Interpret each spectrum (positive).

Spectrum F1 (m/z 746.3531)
mz = 147.117; intensity = 8; id = C11H15+ | mz = 167.081; intensity = 12; id = C8H11N2O2+ | mz = 169.134; intensity = 8; id = C9H17N2O+ | mz = 195.079; intensity = 11 | mz = 217.134; intensity = 37; id = C13H17N2O+ | mz = 218.139; intensity = 12 | mz = 226.117; intensity = 8; id = C5H16N5O5+ | mz = 226.155; intensity = 11; id = C11H20N3O2+ | mz = 227.103; intensity = 8 | mz = 244.128; intensity = 11 | mz = 244.165; intensity = 100; id = C11H22N3O3+ | mz = 245.093; intensity = 7 | mz = 245.122; intensity = 11 | mz = 245.167; intensity = 10 | mz = 247.129; intensity = 10 | mz = 259.072; intensity = 9 | mz = 261.118; intensity = 9 | mz = 284.126; intensity = 8 | mz = 293.133; intensity = 9 | mz = 312.187; intensity = 8 | mz = 314.169; intensity = 11 | mz = 341.177; intensity = 9 | mz = 344.179; intensity = 10 | mz = 356.124; intensity = 11 | mz = 383.192; intensity = 16 | mz = 391.230; intensity = 9 | mz = 475.203; intensity = 14 | mz = 488.289; intensity = 12 | mz = 489.284; intensity = 9 | mz = 575.281; intensity = 8 | mz = 655.325; intensity = 8 | mz = 682.357; intensity = 41 | mz = 683.357; intensity = 28 | mz = 743.404; intensity = 11 | mz = 744.395; intensity = 14 | mz = 746.354; intensity = 70; id = C35H52N7O9S+ (precursor)
What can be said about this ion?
Best ion formula, uncertain: C35H52N7O9S+. A better scan would help confirm this. Elutes at 3.9 min.
Candidates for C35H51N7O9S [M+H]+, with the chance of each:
  CS(=O)CCC(NC(=O)C1CCC(=O)N1)C(=O)N1CCCC1C(=O)NC(Cc1ccccc1)C(=O)N1CCCC1C(=O)NC(CCCCN)C(=O)O (in silico), p=12%
  not listed, p=88%

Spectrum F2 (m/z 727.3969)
mz = 155.082; intensity = 24; id = C7H11N2O2+ | mz = 186.124; intensity = 21; id = C8H16N3O2+ | mz = 195.078; intensity = 14; id = C9H11N2O3+ | mz = 197.128; intensity = 6 | mz = 212.105; intensity = 6; id = C9H14N3O3+ | mz = 214.119; intensity = 8; id = C9H16N3O3+ | mz = 215.134; intensity = 8 | mz = 217.132; intensity = 7; id = C8H17N4O3+ | mz = 229.153; intensity = 6 | mz = 231.169; intensity = 5 | mz = 244.128; intensity = 6 | mz = 245.115; intensity = 12 | mz = 256.128; intensity = 5 | mz = 284.124; intensity = 100 | mz = 285.126; intensity = 9 | mz = 286.175; intensity = 10 | mz = 287.179; intensity = 4 | mz = 300.154; intensity = 7 | mz = 314.171; intensity = 8 | mz = 355.159; intensity = 7 | mz = 358.211; intensity = 5 | mz = 369.212; intensity = 19 | mz = 370.216; intensity = 6 | mz = 397.206; intensity = 42 | mz = 398.212; intensity = 9 | mz = 486.273; intensity = 8 | mz = 496.270; intensity = 6 | mz = 497.269; intensity = 7 | mz = 498.222; intensity = 5 | mz = 514.286; intensity = 93 | mz = 515.290; intensity = 27 | mz = 516.291; intensity = 6 | mz = 610.314; intensity = 6; id = C28H44N5O10+ loss of C4H11N3O | mz = 613.352; intensity = 5 | mz = 686.383; intensity = 5 | mz = 727.398; intensity = 9; id = C32H55N8O11+ (precursor)
What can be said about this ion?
Best ion formula, uncertain: C32H55N8O11+. Elutes at 4.3 min.

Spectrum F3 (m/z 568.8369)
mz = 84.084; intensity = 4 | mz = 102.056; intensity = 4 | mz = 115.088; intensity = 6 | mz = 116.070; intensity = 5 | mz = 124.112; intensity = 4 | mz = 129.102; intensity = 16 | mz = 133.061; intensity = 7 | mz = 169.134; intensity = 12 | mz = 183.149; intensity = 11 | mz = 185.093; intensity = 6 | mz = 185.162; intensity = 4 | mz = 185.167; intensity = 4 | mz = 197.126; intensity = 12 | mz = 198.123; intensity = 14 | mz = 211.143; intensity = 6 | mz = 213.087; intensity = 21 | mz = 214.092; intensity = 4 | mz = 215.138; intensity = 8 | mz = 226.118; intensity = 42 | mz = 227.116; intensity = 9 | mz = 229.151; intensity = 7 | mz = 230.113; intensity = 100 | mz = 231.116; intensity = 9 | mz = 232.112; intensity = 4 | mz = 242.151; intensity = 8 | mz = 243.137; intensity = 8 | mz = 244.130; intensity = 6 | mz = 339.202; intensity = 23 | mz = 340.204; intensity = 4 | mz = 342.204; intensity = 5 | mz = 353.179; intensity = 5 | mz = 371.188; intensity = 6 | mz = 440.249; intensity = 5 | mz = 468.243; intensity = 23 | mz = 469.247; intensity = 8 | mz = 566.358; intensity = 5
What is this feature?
Fragments with one fitting formula: 116.070 C5H10NO2+, 115.088 C5H11N2O+. Formula: undetermined. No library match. Elutes at 4.5 min.

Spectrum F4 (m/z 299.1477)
mz = 85.028; intensity = 9; id = C4H5O2+ | mz = 85.079; intensity = 9 | mz = 91.056; intensity = 12; id = C7H7+ | mz = 95.051; intensity = 6; id = C6H7O+ | mz = 95.067; intensity = 8 | mz = 99.042; intensity = 9 | mz = 105.071; intensity = 23; id = C8H9+ loss of C7H14O6 | mz = 106.046; intensity = 10 | mz = 106.066; intensity = 7 | mz = 107.086; intensity = 91; id = C8H11+ loss of C7H12O6 | mz = 108.089; intensity = 10 | mz = 109.062; intensity = 10 | mz = 110.075; intensity = 8 | mz = 111.045; intensity = 10; id = C6H7O2+ loss of C9H16O4 | mz = 113.085; intensity = 7 | mz = 119.084; intensity = 8; id = C9H11+ loss of C6H12O6 | mz = 120.083; intensity = 9 | mz = 121.064; intensity = 6; id = C8H9O+ loss of C7H14O5 | mz = 129.054; intensity = 16; id = C6H9O3+ loss of C9H14O3 | mz = 129.106; intensity = 6 | mz = 130.089; intensity = 6 | mz = 135.082; intensity = 100; id = C9H11O+ loss of C6H12O5 | mz = 136.088; intensity = 11 | mz = 149.103; intensity = 7 | mz = 155.155; intensity = 9 | mz = 167.153; intensity = 12 | mz = 179.153; intensity = 10 | mz = 182.122; intensity = 7 | mz = 186.093; intensity = 13 | mz = 187.090; intensity = 8 | mz = 222.111; intensity = 6 | mz = 225.167; intensity = 7 | mz = 235.129; intensity = 8 | mz = 239.153; intensity = 13 | mz = 240.178; intensity = 6 | mz = 241.096; intensity = 6
Identity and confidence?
Likely formula C15H22O6 ([M+H]+, ion C15H23O6+). A better scan would help confirm this. Elutes at 4.6 min.
Candidates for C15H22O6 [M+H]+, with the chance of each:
  Cc1ccc(C2OCC(O)C(C(O)C(O)CO)O2)cc1C, p=14%
  Cc1ccc(C2OC(CO)C(O)C(C(O)CO)O2)cc1C, p=7%
  Cc1ccc(C2OCC(O)C(C(O)C(O)CO)O2)c(C)c1, p=5%
  not listed, p=74%

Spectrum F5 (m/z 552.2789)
mz = 103.057; intensity = 4 | mz = 110.072; intensity = 4; id = C5H8N3+ | mz = 136.077; intensity = 4; id = C8H10NO+ | mz = 140.070; intensity = 3 | mz = 155.081; intensity = 4 | mz = 167.120; intensity = 3 | mz = 185.170; intensity = 3 | mz = 197.129; intensity = 3 | mz = 201.119; intensity = 4 | mz = 204.133; intensity = 3 | mz = 212.100; intensity = 3 | mz = 213.119; intensity = 3 | mz = 215.140; intensity = 9 | mz = 217.133; intensity = 4 | mz = 226.156; intensity = 3 | mz = 229.153; intensity = 13 | mz = 230.112; intensity = 5 | mz = 240.175; intensity = 3 | mz = 268.166; intensity = 3 | mz = 296.135; intensity = 12 | mz = 297.139; intensity = 4 | mz = 308.157; intensity = 3 | mz = 308.195; intensity = 3 | mz = 323.103; intensity = 3 | mz = 324.126; intensity = 7 | mz = 325.136; intensity = 3 | mz = 327.210; intensity = 3 | mz = 342.142; intensity = 14 | mz = 343.141; intensity = 4 | mz = 349.196; intensity = 3 | mz = 421.179; intensity = 3 | mz = 438.208; intensity = 5 | mz = 439.194; intensity = 88; id = C21H28N4NaO5+ loss of C6H11NO | mz = 440.197; intensity = 18 | mz = 441.197; intensity = 5 | mz = 552.277; intensity = 100; id = C27H39N5NaO6+ (precursor)
What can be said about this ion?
Likely formula C27H39N5O6 ([M+Na]+, ion C27H39N5NaO6+). Likely class: Polypeptides. A better scan would help confirm this. Elutes at 4.8 min.
Candidates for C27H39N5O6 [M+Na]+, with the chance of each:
  CCC(C)C(NC(=O)C1CCCN1C(=O)C(Cc1ccccc1)NC(=O)C1CCCN1C(=O)CN)C(=O)O, p=43%
  CC(C)CC(NC(=O)C1CCCN1C(=O)C(Cc1ccccc1)NC(=O)C1CCCN1C(=O)CN)C(=O)O, p=10%
  not listed, p=47%

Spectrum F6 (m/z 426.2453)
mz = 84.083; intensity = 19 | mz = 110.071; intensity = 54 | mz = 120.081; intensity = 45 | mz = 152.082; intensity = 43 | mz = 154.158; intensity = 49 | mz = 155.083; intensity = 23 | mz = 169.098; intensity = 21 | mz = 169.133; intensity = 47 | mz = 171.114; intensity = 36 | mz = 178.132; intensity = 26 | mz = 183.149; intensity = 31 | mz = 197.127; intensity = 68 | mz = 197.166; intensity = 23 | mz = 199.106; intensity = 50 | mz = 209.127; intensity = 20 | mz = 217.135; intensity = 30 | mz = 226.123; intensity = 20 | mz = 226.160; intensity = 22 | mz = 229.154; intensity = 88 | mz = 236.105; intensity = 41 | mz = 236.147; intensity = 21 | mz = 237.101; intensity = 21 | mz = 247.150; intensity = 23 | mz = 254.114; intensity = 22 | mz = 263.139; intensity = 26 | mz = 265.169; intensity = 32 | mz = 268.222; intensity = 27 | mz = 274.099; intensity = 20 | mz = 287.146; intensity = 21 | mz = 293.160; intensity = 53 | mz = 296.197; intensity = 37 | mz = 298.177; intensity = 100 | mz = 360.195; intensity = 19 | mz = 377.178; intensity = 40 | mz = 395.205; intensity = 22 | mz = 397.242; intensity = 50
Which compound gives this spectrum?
Mass differences fit CH5N to 395.205. Fragments with one fitting formula: 154.158 C10H20N+, 84.083 C5H10N+. Often a marker: 84.083 (lysine or pipecolate immonium); isomers are possible. Formula: undetermined. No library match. Elutes at 5.0 min.

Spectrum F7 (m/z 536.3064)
mz = 98.061; intensity = 6; id = C5H8NO+ | mz = 104.052; intensity = 10 | mz = 126.056; intensity = 9; id = C6H8NO2+ | mz = 127.091; intensity = 6 | mz = 140.143; intensity = 6; id = C9H18N+ | mz = 143.084; intensity = 7; id = C6H11N2O2+ | mz = 154.098; intensity = 9; id = C7H12N3O+ | mz = 167.122; intensity = 8 | mz = 169.131; intensity = 11 | mz = 183.111; intensity = 10 | mz = 183.149; intensity = 20; id = C10H19N2O+ | mz = 188.071; intensity = 7; id = C11H10NO2+ | mz = 195.112; intensity = 8 | mz = 197.131; intensity = 7; id = C10H17N2O2+ | mz = 211.144; intensity = 15; id = C11H19N2O2+ | mz = 211.995; intensity = 7 | mz = 213.087; intensity = 7; id = C9H13N2O4+ | mz = 213.120; intensity = 20; id = C5H17N4O5+ | mz = 213.157; intensity = 7 | mz = 217.133; intensity = 9 | mz = 225.197; intensity = 8; id = C13H25N2O+ | mz = 229.153; intensity = 100; id = C11H21N2O3+ | mz = 230.155; intensity = 17 | mz = 244.127; intensity = 10; id = C5H18N5O6+ | mz = 245.113; intensity = 13; id = C10H17N2O5+ | mz = 279.154; intensity = 7; id = C11H23N2O6+ | mz = 306.201; intensity = 9; id = C13H28N3O5+ | mz = 308.188; intensity = 7; id = C17H26NO4+ | mz = 310.207; intensity = 9 | mz = 326.206; intensity = 83 | mz = 327.213; intensity = 13 | mz = 365.216; intensity = 7 | mz = 371.212; intensity = 8 | mz = 450.214; intensity = 8 | mz = 489.264; intensity = 7 | mz = 533.297; intensity = 7
Annotation?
Likely formula C26H41N5O7 ([M+H]+, ion C26H42N5O7+). Likely class: Polypeptides. A better scan would help confirm this. Elutes at 5.1 min.
Candidates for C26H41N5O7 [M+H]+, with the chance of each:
  CCC(C)C(NC(=O)C1CCCN1C(=O)C1CCCN1C(=O)C(NC(=O)C1CCC(=O)N1)C(C)C)C(=O)O (in silico), p=9%
  CC(C)CC(NC(=O)C1CCCN1C(=O)C1CCCN1C(=O)C(NC(=O)C1CCC(=O)N1)C(C)C)C(=O)O (in silico), p=6%
  not listed, p=85%

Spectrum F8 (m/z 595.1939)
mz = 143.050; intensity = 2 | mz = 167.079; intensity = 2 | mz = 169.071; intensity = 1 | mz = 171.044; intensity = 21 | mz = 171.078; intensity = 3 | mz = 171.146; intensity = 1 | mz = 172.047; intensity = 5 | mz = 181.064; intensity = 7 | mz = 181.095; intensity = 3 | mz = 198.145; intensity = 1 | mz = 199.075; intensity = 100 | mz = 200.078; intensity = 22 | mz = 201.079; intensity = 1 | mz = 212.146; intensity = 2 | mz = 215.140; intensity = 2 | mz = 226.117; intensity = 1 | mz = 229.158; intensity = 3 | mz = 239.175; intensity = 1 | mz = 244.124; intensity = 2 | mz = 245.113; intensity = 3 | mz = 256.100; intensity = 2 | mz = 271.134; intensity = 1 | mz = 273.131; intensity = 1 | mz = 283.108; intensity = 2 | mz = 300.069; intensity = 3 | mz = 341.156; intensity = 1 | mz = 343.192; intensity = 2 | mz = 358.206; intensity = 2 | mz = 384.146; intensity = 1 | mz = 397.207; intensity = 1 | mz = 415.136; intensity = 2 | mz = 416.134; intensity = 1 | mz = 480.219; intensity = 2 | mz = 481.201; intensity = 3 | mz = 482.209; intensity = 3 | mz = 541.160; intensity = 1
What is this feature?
Ranked ion formulas (unconfirmed): C21H36N2NaO16+ (100% of fragment height). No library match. Elutes at 5.2 min.

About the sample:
Organism or sample type: Staphylococcus aureus
Acquired on: maxis
Preparation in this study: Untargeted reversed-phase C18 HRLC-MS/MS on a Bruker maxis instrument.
This injection: medium: RPMI
Study: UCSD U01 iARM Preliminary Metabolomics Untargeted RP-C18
